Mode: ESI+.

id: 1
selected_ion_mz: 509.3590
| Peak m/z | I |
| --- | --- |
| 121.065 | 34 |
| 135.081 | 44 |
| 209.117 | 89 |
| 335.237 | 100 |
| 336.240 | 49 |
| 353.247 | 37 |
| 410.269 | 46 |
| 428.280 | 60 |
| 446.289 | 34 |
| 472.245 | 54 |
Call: No annotation. Eluted at 387 s.

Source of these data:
Sample origin: Fusarium fujikuroi
Acquired on: Q Exactive
Study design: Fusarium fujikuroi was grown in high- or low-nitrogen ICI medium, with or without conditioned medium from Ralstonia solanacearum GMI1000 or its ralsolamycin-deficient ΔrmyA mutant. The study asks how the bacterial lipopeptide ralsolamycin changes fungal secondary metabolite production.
Sample: treatment: unconditioned medium control; medium: low-nitrogen ICI medium (6 mM NH4NO3); material: culture extract
Study: Fusarium
